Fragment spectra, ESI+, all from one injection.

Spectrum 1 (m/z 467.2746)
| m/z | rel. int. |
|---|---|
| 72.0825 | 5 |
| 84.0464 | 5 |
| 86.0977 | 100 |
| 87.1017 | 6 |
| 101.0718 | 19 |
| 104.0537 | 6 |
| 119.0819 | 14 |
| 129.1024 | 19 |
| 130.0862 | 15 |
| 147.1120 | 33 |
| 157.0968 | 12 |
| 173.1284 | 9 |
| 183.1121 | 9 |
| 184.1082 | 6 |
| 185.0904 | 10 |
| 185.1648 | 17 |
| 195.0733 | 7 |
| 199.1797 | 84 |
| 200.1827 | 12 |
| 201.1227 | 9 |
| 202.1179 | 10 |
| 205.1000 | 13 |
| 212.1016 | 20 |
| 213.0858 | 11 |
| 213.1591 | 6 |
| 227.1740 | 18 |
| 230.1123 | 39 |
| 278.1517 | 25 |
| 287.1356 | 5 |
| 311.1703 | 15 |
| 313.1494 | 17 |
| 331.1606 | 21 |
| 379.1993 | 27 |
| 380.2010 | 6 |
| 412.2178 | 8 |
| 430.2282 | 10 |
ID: Fragments with one fitting formula: 101.0718 C4H9N2O+, 86.0977 C5H12N+, 72.0825 C4H10N+. Commonly read as 86.0977 (leucine or isoleucine immonium), though other structures fit. Formula: undetermined. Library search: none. It comes off at 2.9 min.

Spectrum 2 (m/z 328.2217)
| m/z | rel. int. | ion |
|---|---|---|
| 70.0673 | 33 |  |
| 84.0811 | 3 |  |
| 86.0976 | 20 | C5H12N+ |
| 98.0617 | 4 | C5H8NO+ |
| 98.0973 | 5 | C6H12N+ |
| 104.0524 | 5 |  |
| 105.0339 | 7 | C7H5O+ |
| 118.0863 | 2 |  |
| 126.0552 | 4 |  |
| 129.1020 | 4 |  |
| 130.0666 | 4 | C9H8N+ |
| 130.0861 | 5 | C6H12NO2+ |
| 141.1014 | 4 |  |
| 147.1120 | 6 | C6H15N2O2+ |
| 149.0593 | 26 | C9H9O2+ |
| 157.1337 | 4 | C8H17N2O+ |
| 169.0959 | 2 |  |
| 172.1318 | 10 | C9H18NO2+ |
| 175.0892 | 4 |  |
| 183.1481 | 4 |  |
| 203.0840 | 2 |  |
| 211.1451 | 4 |  |
| 215.1380 | 100 | C10H19N2O3+ |
| 216.1411 | 12 |  |
| 226.1543 | 2 |  |
| 240.1690 | 2 |  |
| 244.1642 | 15 | C11H22N3O3+ |
| 245.1713 | 2 |  |
| 258.1471 | 2 |  |
ID: Likely formula C16H29N3O4 ([M+H]+, ion C16H30N3O4+). It comes off at 3.0 min.
Ranked candidates for C16H29N3O4 [M+H]+: Ile-Pro-Val, CCC(C)C(N)C(=O)N1CCCC1C(=O)NC(C(=O)O)C(C)C, p=11%; Leu-Pro-Val, CC(C)CC(N)C(=O)N1CCCC1C(=O)NC(C(=O)O)C(C)C, p=3%; Diprotin B, CC(C)CC(NC(=O)C1CCCN1C(=O)C(N)C(C)C)C(=O)O, p=3%; not listed, p=83%

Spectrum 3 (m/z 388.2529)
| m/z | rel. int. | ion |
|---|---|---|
| 87.0447 | 3 |  |
| 89.0611 | 100 | C4H9O2+ (*CCOCCO) |
| 90.0649 | 4 |  |
| 107.0730 | 3 |  |
| 110.0713 | 10 |  |
| 120.0812 | 5 |  |
| 122.0582 | 2 |  |
| 128.1065 | 2 |  |
| 133.0859 | 83 | C6H13O3+ (*CCOCCOCCO) |
| 134.0895 | 4 |  |
| 152.0693 | 3 |  |
| 175.1170 | 3 |  |
| 177.1118 | 25 | C8H17O4+ (*CCOCCOCCOCCO) |
| 188.0916 | 4 |  |
| 221.1381 | 3 |  |
| 223.1534 | 2 |  |
| 235.1416 | 5 |  |
| 239.1475 | 3 |  |
| 251.1506 | 2 |  |
| 263.1390 | 2 |  |
| 265.1591 | 4 |  |
| 283.1718 | 4 |  |
| 327.2011 | 5 | C14H31O8+ (*OCCOCCOCCOCCOCCOCCOCCO) |
| 371.2272 | 13 | C16H35O9+ |
| 372.2338 | 2 |  |
ID: [M+NH4]+ of C16H34O9, probably Octaethylene glycol, OCCOCCOCCOCCOCCOCCOCCOCCO. It comes off at 2.8 min.
Ranked candidates for C16H34O9 [M+NH4]+: Octaethylene glycol, OCCOCCOCCOCCOCCOCCOCCOCCO, p=87%; not listed, p=13%

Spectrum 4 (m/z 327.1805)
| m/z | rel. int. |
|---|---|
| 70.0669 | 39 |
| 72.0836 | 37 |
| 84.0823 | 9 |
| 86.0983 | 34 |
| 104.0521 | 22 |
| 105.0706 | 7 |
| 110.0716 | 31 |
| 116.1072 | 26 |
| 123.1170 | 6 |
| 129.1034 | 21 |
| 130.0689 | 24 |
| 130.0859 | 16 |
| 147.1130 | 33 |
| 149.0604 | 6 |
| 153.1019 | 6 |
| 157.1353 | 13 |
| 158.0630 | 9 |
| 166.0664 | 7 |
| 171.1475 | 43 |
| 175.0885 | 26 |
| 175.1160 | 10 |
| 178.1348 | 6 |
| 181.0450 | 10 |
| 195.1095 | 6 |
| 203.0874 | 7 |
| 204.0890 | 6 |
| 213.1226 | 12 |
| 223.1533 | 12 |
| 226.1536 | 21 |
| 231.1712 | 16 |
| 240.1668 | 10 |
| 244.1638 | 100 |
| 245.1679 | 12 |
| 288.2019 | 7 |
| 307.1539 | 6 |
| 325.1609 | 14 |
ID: Fragments with one fitting formula: 157.1353 C8H17N2O+, 86.0983 C5H12N+, 84.0823 C5H10N+, 70.0669 C4H8N+. Commonly read as 86.0983 (leucine or isoleucine immonium), 70.0669 (proline immonium), though other structures fit. Formula: undetermined. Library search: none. It comes off at 2.9 min.

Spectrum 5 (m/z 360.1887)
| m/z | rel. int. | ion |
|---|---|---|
| 70.0676 | 7 |  |
| 86.0980 | 15 | C5H12N+ |
| 105.0341 | 80 | C7H5O+ |
| 106.0348 | 7 |  |
| 116.0706 | 3 |  |
| 120.0791 | 4 |  |
| 129.1022 | 6 | C6H13N2O+ |
| 163.0753 | 100 | C10H11O2+ |
| 164.0759 | 6 |  |
| 167.0831 | 3 |  |
| 181.0456 | 5 |  |
| 205.0913 | 8 |  |
| 209.0539 | 3 |  |
| 230.1143 | 3 |  |
| 235.1171 | 5 |  |
| 243.0542 | 4 |  |
| 247.1103 | 51 |  |
| 248.1108 | 5 |  |
| 249.1056 | 4 |  |
ID: Likely formula C19H25N3O4 ([M+H]+, ion C19H26N3O4+). A better scan would help confirm this. It comes off at 2.8 min.
Ranked candidates for C19H25N3O4 [M+H]+: Pro-Phe-Pro, O=C(NC(Cc1ccccc1)C(=O)N1CCCC1C(=O)O)C1CCCN1, p=46%; Phe-Pro-Pro, NC(Cc1ccccc1)C(=O)N1CCCC1C(=O)N1CCCC1C(=O)O, p=6%; not listed, p=48%

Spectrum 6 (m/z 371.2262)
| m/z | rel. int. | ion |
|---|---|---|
| 70.0683 | 6 |  |
| 84.9619 | 5 |  |
| 86.0988 | 12 |  |
| 89.0607 | 100 | C4H9O2+ |
| 90.0651 | 6 |  |
| 110.0723 | 12 |  |
| 129.1020 | 7 |  |
| 133.0856 | 53 | C6H13O3+ |
| 136.0749 | 13 |  |
| 147.1155 | 6 | C11H15+ |
| 149.0623 | 7 |  |
| 162.0552 | 6 |  |
| 177.1140 | 12 | C8H17O4+ |
| 188.0691 | 5 |  |
| 263.1405 | 8 |  |
| 289.0569 | 5 |  |
| 369.1917 | 7 |  |
ID: [M+H]+ of C16H34O9; a weak lead is Octaethylene glycol, OCCOCCOCCOCCOCCOCCOCCOCCO or something close to it. Another ion of the same compound would help confirm this. It comes off at 2.8 min.

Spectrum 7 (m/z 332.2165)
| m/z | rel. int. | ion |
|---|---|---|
| 86.0976 | 51 | C5H12N+ |
| 87.0568 | 5 | C3H7N2O+ |
| 87.1005 | 3 |  |
| 105.0340 | 17 | C7H5O+ |
| 128.1071 | 13 | C7H14NO+ |
| 132.1016 | 7 | C6H14NO2+ |
| 149.0592 | 64 | C9H9O2+ |
| 150.0629 | 6 |  |
| 173.1280 | 100 | C8H17N2O2+ |
| 174.1317 | 8 |  |
| 201.1230 | 4 |  |
| 219.1323 | 3 |  |
| 245.1827 | 3 |  |
ID: [M+H]+ of C15H29N3O5; a weak lead is Ser-Ile-Leu, CCC(C)C(NC(=O)C(N)CO)C(=O)NC(CC(C)C)C(=O)O or something close to it. It comes off at 3.1 min.
Ranked candidates for C15H29N3O5 [M+H]+: Ser-Ile-Ile, CCC(C)C(NC(=O)C(NC(=O)C(N)CO)C(C)CC)C(=O)O, p=16%; Ser-Ile-Leu, CCC(C)C(NC(=O)C(N)CO)C(=O)NC(CC(C)C)C(=O)O, p=10%; Ser-Leu-Leu, CC(C)CC(NC(=O)C(CC(C)C)NC(=O)C(N)CO)C(=O)O, p=4%; Ser-Leu-Ile, CCC(C)C(NC(=O)C(CC(C)C)NC(=O)C(N)CO)C(=O)O, p=4%; not listed, p=66%

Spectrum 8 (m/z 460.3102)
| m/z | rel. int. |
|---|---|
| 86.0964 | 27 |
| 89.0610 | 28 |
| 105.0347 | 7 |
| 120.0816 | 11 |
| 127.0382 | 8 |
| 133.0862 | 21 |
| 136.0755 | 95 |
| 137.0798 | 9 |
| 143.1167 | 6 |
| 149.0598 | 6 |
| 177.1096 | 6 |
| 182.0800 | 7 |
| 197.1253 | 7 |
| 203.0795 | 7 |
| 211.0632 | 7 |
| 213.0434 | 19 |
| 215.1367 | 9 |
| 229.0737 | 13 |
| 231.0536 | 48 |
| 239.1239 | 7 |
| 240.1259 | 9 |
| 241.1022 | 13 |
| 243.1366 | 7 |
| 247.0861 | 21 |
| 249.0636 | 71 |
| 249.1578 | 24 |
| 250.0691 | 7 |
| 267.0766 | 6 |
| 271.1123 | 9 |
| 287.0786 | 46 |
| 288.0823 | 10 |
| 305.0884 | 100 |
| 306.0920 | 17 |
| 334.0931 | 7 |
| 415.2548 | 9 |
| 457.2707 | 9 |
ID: Ion formula probably C20H46NO10+. A better scan would help confirm this. It comes off at 3.0 min.

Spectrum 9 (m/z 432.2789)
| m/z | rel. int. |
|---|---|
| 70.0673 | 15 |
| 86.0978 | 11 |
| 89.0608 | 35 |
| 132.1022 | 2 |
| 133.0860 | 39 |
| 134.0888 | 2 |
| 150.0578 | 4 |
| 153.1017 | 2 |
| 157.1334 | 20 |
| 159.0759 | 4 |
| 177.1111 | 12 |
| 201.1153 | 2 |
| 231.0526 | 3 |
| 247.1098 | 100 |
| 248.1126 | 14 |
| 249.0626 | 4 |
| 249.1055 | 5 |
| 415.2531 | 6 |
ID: The ion is C18H42NO10+. Some main peaks are unassigned, so the spectrum may be mixed. It comes off at 3.0 min.

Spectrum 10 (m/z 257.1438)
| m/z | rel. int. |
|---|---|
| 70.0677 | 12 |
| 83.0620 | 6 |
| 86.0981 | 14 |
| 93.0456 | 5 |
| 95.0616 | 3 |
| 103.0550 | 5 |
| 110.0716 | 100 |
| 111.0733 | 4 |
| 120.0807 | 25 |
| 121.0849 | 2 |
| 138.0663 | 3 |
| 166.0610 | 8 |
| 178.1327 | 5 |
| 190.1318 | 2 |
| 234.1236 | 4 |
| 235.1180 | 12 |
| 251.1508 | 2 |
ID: Fragments with one fitting formula: 86.0981 C5H12N+, 83.0620 C4H7N2+. Formula: undetermined. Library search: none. It comes off at 2.8 min.

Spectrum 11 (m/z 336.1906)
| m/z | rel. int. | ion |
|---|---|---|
| 72.0827 | 40 | C4H10N+ |
| 86.0970 | 2 |  |
| 110.0712 | 4 | C5H8N3+ |
| 120.0807 | 46 | C8H10N+ |
| 121.0835 | 4 |  |
| 143.1177 | 100 | C7H15N2O+ |
| 144.1222 | 6 |  |
| 149.0595 | 5 | C9H9O2+ |
| 166.0851 | 22 | C9H12NO2+ |
| 167.0901 | 3 |  |
| 171.1118 | 7 | C8H15N2O2+ |
| 237.1222 | 3 |  |
ID: [M+H]+ of C17H25N3O4; a weak lead is Ala-Val-Phe, CC(N)C(=O)NC(C(=O)NC(Cc1ccccc1)C(=O)O)C(C)C or something close to it. It comes off at 2.9 min.
Ranked candidates for C17H25N3O4 [M+H]+: Ala-Val-Phe, CC(N)C(=O)NC(C(=O)NC(Cc1ccccc1)C(=O)O)C(C)C, p=25%; Val-Ala-Phe, CC(NC(=O)C(N)C(C)C)C(=O)NC(Cc1ccccc1)C(=O)O, p=7%; not listed, p=68%

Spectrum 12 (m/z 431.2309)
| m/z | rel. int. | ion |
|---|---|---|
| 70.0674 | 21 |  |
| 86.0975 | 13 | C5H12N+ |
| 150.0580 | 4 | C5H12NO2S+ |
| 157.1333 | 21 | C8H17N2O+ |
| 158.1366 | 2 |  |
| 185.1279 | 3 |  |
| 201.1047 | 2 |  |
| 247.1099 | 100 | C10H19N2O3S+ |
| 248.1130 | 11 |  |
| 249.1074 | 4 |  |
ID: [M+H]+ of C19H34N4O5S; a weak lead is CSCCC(NC(=O)C1CCCN1C(=O)C(CC(C)C)NC(=O)C(C)N)C(=O)O or something close to it. Class: Polypeptides. It comes off at 3.0 min.
Ranked candidates for C19H34N4O5S [M+H]+: CCC(C)C(NC(=O)C(C)N)C(=O)N1CCCC1C(=O)NC(CCSC)C(=O)O, p=26%; CSCCC(NC(=O)C1CCCN1C(=O)C(CC(C)C)NC(=O)C(C)N)C(=O)O, p=16%; not listed, p=58%

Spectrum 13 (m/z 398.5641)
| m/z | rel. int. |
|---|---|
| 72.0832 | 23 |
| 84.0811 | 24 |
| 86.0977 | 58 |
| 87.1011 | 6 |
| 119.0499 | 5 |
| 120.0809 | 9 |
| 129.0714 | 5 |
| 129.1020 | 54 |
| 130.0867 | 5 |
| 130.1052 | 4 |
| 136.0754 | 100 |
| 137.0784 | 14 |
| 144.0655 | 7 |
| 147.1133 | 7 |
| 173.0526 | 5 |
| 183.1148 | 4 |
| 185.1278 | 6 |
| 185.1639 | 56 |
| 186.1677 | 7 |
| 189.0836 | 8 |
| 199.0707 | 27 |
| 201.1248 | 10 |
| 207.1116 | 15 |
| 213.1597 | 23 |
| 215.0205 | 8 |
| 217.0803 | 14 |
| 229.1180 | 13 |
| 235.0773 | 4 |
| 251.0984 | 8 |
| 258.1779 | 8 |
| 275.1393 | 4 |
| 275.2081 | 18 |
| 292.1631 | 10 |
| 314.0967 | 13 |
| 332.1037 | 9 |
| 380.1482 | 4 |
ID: Fragments with one fitting formula: 86.0977 C5H12N+, 84.0811 C5H10N+. Commonly read as 86.0977 (leucine or isoleucine immonium), 84.0811 (lysine or pipecolate immonium), though other structures fit. Formula: undetermined. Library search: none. It comes off at 3.1 min.

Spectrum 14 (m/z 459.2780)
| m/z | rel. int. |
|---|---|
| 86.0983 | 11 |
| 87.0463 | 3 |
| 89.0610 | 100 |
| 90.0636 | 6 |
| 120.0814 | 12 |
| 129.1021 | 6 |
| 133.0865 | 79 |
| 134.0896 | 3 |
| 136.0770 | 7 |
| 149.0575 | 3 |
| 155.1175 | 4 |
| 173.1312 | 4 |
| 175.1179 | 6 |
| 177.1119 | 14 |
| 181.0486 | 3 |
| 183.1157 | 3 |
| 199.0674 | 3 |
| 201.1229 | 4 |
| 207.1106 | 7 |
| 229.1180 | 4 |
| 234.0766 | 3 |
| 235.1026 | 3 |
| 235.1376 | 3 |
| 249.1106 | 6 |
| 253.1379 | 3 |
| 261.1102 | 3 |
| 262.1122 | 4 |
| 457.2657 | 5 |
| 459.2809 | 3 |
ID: Fragments with one fitting formula: 120.0814 C8H10N+, 89.0610 C4H9O2+, 86.0983 C5H12N+. Commonly read as 89.0610 (polyethylene glycol unit), though other structures fit. Formula: undetermined. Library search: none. It comes off at 3.1 min.

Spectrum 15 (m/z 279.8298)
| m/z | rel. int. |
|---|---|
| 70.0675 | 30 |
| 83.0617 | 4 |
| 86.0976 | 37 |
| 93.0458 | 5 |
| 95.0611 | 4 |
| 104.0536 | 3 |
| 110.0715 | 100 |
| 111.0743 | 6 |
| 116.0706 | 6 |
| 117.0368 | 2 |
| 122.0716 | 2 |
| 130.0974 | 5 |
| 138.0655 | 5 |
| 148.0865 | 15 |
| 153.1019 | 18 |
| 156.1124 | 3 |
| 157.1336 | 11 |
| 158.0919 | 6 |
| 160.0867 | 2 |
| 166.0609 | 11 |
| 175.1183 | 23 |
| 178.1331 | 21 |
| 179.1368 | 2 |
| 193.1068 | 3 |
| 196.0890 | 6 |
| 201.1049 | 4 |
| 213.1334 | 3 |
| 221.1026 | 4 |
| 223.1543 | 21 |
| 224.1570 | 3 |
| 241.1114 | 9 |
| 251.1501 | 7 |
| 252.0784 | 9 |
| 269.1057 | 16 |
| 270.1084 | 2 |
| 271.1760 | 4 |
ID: Formula: undetermined. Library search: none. It comes off at 2.9 min.

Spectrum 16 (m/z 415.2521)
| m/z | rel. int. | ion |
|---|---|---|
| 86.0994 | 24 |  |
| 89.0601 | 100 | C4H9O2+ (*CCOCCO) |
| 104.0539 | 9 |  |
| 120.0802 | 5 |  |
| 129.1041 | 7 |  |
| 130.0717 | 5 |  |
| 130.0878 | 7 |  |
| 133.0859 | 55 | C6H13O3+ (*CCOCCOCCO) |
| 134.0872 | 7 |  |
| 136.0764 | 33 |  |
| 147.1139 | 5 |  |
| 157.1311 | 6 |  |
| 158.0920 | 4 |  |
| 167.1051 | 5 | C10H15O2+ |
| 172.1317 | 5 |  |
| 175.0884 | 9 |  |
| 177.1109 | 12 | C8H17O4+ (*CCOCCOCCOCCO) |
| 178.0860 | 5 |  |
| 199.1703 | 6 | C12H23O2+ |
| 213.0412 | 5 |  |
| 223.1061 | 26 |  |
| 227.1727 | 6 |  |
| 231.0532 | 7 |  |
| 233.0833 | 11 |  |
| 239.0650 | 4 |  |
| 239.1243 | 57 |  |
| 240.1210 | 5 |  |
| 241.0709 | 5 |  |
| 241.1050 | 5 |  |
| 244.1658 | 24 |  |
| 247.0293 | 5 |  |
| 247.0846 | 4 |  |
| 249.0658 | 8 |  |
| 277.0935 | 7 |  |
| 341.2156 | 31 | C15H33O8+ (*COCCOCCOCCOCCOCCOCCOCCO) |
| 342.2231 | 8 |  |
ID: [M+H]+ of C18H38O10, probably Nonaethylene glycol, OCCOCCOCCOCCOCCOCCOCCOCCOCCO. A better scan would help confirm this. It comes off at 3.0 min.
Ranked candidates for C18H38O10 [M+H]+: Nonaethylene glycol, OCCOCCOCCOCCOCCOCCOCCOCCOCCO, p=76%; not listed, p=24%

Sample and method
Organism: Homo sapiens
MS platform: maXis
Preparation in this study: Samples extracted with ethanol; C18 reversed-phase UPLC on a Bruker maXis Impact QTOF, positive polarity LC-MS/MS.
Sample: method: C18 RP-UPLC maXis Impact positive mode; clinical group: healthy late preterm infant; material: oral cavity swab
